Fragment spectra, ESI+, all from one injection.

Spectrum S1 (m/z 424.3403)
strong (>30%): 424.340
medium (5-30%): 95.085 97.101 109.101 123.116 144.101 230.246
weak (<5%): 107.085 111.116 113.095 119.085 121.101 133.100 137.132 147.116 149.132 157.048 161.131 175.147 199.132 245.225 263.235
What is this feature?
Best ion formula, uncertain: C25H46NO4+. A better scan would help confirm this. RT = 896 s.
Peak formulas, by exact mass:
m/z 95.085 C7H11+
m/z 97.101 C7H13+
m/z 107.085 C8H11+
m/z 109.101 C8H13+
m/z 111.116 C8H15+
m/z 113.095 C7H13O+
m/z 119.085 C9H11+
m/z 121.101 C9H13+
m/z 123.116 C9H15+
m/z 133.100 C10H13+
m/z 137.132 C10H17+
m/z 147.116 C11H15+
m/z 149.132 C11H17+
m/z 157.048 C7H9O4+
m/z 161.131 C12H17+
m/z 175.147 C13H19+
m/z 199.132 C11H19O3+
m/z 230.246 C14H32NO+ loss of C11H14O3
m/z 245.225 C18H29+ loss of C7H17NO4
m/z 263.235 C18H31O+ loss of C7H15NO3
m/z 424.340 C25H46NO4+ (precursor)

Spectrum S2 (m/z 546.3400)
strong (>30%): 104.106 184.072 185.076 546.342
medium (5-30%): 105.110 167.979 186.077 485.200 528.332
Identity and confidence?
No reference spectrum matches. No formula scored well. Precursor loses H2O to 528.332. By mass alone: 104.106 C5H14NO+. Possible markers: 104.106 (choline). RT = 792 s

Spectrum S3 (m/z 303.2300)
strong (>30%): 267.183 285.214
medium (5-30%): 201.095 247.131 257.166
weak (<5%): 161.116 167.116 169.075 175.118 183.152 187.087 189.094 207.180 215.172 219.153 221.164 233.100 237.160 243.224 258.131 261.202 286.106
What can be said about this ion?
Best ion formula, uncertain: C20H31O2+. Much of the strong signal is not assigned to this ion. RT = 571 s

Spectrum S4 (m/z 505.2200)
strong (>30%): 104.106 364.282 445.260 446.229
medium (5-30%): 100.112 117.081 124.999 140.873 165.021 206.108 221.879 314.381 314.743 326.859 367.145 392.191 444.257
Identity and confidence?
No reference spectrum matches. No formula scored well. By mass alone: 104.106 C5H14NO+, 100.112 C6H14N+. Possible markers: 104.106 (choline). RT = 831 s

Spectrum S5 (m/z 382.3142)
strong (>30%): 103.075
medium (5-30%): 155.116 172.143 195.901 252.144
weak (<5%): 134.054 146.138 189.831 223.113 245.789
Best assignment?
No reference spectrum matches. Formula candidates: C20H40N5O2+ (score 0.09, explains 59%). By mass alone: 172.143 C8H18N3O+, 103.075 C5H11O2+. RT = 912 s

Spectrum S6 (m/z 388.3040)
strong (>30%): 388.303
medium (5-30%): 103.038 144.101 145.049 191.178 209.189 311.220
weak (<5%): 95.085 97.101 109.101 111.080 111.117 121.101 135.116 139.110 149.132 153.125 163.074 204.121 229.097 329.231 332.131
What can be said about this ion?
A weak lead: CAR 14:0;O, C21H41NO5, [M+H]+. RT = 520 s.
Peak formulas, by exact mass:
m/z 95.085 C7H11+
m/z 97.101 C7H13+
m/z 103.038 C4H7O3+
m/z 109.101 C8H13+
m/z 111.080 C7H11O+
m/z 111.117 C8H15+
m/z 121.101 C9H13+
m/z 135.116 C10H15+
m/z 139.110 C9H15O+
m/z 144.101 C7H14NO2+
m/z 145.049 C6H9O4+
m/z 149.132 C11H17+
m/z 163.074 C10H11O2+
m/z 191.178 C14H23+ loss of C7H19NO5
m/z 204.121 C9H18NO4+ loss of C12H24O
m/z 209.189 C14H25O+ loss of C7H17NO4
m/z 311.220 C18H31O4+ loss of C3H11NO
m/z 329.231 C18H33O5+ loss of C3H9N
m/z 388.303 C21H42NO5+ (precursor)

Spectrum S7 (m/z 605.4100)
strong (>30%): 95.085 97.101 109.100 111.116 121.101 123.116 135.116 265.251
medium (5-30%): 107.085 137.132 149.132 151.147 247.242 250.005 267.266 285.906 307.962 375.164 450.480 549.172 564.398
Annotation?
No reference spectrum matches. Formula candidates: C34H57N2O7+ (score 0.13, explains 89%). By mass alone: 151.147 C11H19+, 149.132 C11H17+, 137.132 C10H17+, 135.116 C10H15+, 123.116 C9H15+, 121.101 C9H13+, 111.116 C8H15+, 109.100 C8H13+, 107.085 C8H11+, 97.101 C7H13+, 95.085 C7H11+. RT = 616 s

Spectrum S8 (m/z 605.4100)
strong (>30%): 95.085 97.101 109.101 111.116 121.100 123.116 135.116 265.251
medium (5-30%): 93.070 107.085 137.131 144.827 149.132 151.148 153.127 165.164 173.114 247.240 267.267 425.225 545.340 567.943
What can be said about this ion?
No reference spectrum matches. Formula candidates: C34H57N2O7+ (score 0.12, explains 89%). By mass alone: 153.127 C10H17O+, 151.148 C11H19+, 149.132 C11H17+, 137.131 C10H17+, 135.116 C10H15+, 123.116 C9H15+, 121.100 C9H13+, 111.116 C8H15+, 109.101 C8H13+, 107.085 C8H11+, 97.101 C7H13+, 95.085 C7H11+, 93.070 C7H9+. RT = 698 s

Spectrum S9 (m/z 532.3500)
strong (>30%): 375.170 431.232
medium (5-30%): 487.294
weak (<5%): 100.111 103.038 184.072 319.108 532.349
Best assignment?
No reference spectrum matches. Formula candidates: C31H51NO4P+ (score 0.20, explains 100%). Precursor loses C2H7N to 487.294. RT = 849 s

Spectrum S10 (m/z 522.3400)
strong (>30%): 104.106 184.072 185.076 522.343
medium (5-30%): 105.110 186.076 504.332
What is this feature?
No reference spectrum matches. No formula scored well. Precursor loses H2O to 504.332. By mass alone: 104.106 C5H14NO+. Possible markers: 104.106 (choline). RT = 815 s

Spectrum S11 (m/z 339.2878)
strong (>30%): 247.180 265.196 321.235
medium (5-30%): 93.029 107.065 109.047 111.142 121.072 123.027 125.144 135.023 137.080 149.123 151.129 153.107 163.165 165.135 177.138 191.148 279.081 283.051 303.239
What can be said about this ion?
The ion is C21H39O3+. A better scan would help confirm this. Much of the strong signal is not assigned to this ion. RT = 769 s

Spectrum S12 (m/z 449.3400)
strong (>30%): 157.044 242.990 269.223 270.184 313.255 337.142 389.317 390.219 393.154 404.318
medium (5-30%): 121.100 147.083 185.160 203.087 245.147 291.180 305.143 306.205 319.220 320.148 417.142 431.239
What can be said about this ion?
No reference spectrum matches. No formula scored well. Precursor loses CH3NO to 404.318. By mass alone: 121.100 C9H13+. RT = 833 s

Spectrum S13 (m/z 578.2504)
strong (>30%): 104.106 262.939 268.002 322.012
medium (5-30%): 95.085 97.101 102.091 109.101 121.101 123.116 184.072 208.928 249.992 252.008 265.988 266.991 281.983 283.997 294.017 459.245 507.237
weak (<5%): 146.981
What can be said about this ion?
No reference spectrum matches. No formula scored well. By mass alone: 123.116 C9H15+, 121.101 C9H13+, 109.101 C8H13+, 104.106 C5H14NO+, 97.101 C7H13+, 95.085 C7H11+. Possible markers: 104.106 (choline). RT = 911 s

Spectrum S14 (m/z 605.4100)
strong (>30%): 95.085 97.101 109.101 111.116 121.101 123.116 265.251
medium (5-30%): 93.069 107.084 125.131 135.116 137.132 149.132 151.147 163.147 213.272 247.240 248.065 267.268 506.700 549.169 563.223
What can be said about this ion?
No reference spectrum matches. Formula candidates: C34H57N2O7+ (score 0.13, explains 87%). By mass alone: 163.147 C12H19+, 151.147 C11H19+, 149.132 C11H17+, 137.132 C10H17+, 135.116 C10H15+, 125.131 C9H17+, 123.116 C9H15+, 121.101 C9H13+, 111.116 C8H15+, 109.101 C8H13+, 97.101 C7H13+, 95.085 C7H11+, 93.069 C7H9+. RT = 546 s

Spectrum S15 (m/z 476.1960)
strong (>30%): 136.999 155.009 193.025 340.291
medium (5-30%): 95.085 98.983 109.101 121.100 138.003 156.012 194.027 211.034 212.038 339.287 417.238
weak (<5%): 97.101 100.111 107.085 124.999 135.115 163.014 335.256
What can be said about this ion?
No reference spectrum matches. No formula scored well. By mass alone: 121.100 C9H13+, 109.101 C8H13+, 95.085 C7H11+. RT = 667 s

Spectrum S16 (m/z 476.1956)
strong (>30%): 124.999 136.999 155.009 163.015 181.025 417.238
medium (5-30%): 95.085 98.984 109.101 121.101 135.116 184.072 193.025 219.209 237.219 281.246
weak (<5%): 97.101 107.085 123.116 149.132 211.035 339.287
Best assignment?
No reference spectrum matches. No formula scored well. By mass alone: 135.116 C10H15+, 121.101 C9H13+, 109.101 C8H13+, 95.085 C7H11+. RT = 771 s

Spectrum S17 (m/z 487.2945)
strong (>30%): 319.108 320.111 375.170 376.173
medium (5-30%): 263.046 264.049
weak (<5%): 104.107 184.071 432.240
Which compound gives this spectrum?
Best ion formula, uncertain: C29H44O4P+. Much of the strong signal is not assigned to this ion. RT = 537 s

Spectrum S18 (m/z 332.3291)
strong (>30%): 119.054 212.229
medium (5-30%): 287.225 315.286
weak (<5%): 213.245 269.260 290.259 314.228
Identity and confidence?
The ion is C23H42N+. A better scan would help confirm this. Much of the strong signal is not assigned to this ion. RT = 812 s

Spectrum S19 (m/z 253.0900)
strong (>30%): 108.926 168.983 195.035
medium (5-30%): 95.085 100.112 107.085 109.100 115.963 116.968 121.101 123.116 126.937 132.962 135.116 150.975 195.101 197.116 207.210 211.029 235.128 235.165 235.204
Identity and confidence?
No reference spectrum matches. No formula scored well. By mass alone: 135.116 C10H15+, 123.116 C9H15+, 121.101 C9H13+, 109.100 C8H13+, 107.085 C8H11+, 95.085 C7H11+. RT = 914 s

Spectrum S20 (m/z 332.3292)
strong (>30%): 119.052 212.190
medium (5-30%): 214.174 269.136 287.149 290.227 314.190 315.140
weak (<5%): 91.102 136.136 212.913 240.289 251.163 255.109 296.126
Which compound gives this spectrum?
The ion is C23H42N+. A better scan would help confirm this. Much of the strong signal is not assigned to this ion. RT = 875 s

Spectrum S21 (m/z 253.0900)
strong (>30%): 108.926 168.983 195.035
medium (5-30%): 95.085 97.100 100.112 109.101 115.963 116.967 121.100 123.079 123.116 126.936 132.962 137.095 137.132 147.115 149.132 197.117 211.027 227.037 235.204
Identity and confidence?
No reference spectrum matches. No formula scored well. By mass alone: 149.132 C11H17+, 123.116 C9H15+, 121.100 C9H13+, 109.101 C8H13+, 97.100 C7H13+, 95.085 C7H11+. RT = 852 s

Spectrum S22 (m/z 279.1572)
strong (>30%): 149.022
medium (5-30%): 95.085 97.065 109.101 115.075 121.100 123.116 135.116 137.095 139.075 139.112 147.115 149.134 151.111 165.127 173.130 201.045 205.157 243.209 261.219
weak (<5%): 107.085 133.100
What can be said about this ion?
Likely formula C16H22O4 ([M+H]+, ion C16H23O4+). Class: Benzene and substituted derivatives. RT = 628 s.
Peak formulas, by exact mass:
m/z 95.085 C7H11+ loss of C9H12O4
m/z 97.065 C6H9O+ loss of C10H14O3
m/z 107.085 C8H11+ loss of C8H12O4
m/z 109.101 C8H13+ loss of C8H10O4
m/z 115.075 C6H11O2+ loss of C10H12O2
m/z 121.100 C9H13+ loss of C7H10O4
m/z 123.116 C9H15+ loss of C7H8O4
m/z 133.100 C10H13+ loss of C6H10O4
m/z 135.116 C10H15+ loss of C6H8O4
m/z 137.095 C9H13O+ loss of C7H10O3
m/z 139.075 C8H11O2+ loss of C8H12O2
m/z 147.115 C11H15+ loss of C5H8O4
m/z 149.022 C8H5O3+ loss of C8H18O
m/z 151.111 C10H15O+ loss of C6H8O3
m/z 165.127 C11H17O+ loss of C5H6O3
m/z 205.157 C14H21O+ loss of C2H2O3
Structure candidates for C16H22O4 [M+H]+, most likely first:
Dibutyl phthalate, CCCCOC(=O)c1ccccc1C(=O)OCCCC, p=0.20
Diisobutyl phthalate, CC(C)COC(=O)c1ccccc1C(=O)OCC(C)C, p=0.10
MEHP, CCCCC(CC)COC(=O)c1ccccc1C(=O)O, p=0.07
Octyl hydrogen phthalate, CCCCCCCCOC(=O)c1ccccc1C(=O)O, p=0.06
Di-tert-butyl phthalate, CC(C)(C)OC(=O)c1ccccc1C(=O)OC(C)(C)C, p=0.03
something else, p=0.54

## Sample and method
Organism: Mus musculus
Instrument: LTQ Orbitrap Velos
Time: 7 days
Method: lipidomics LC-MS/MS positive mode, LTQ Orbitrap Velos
Material: lung
Data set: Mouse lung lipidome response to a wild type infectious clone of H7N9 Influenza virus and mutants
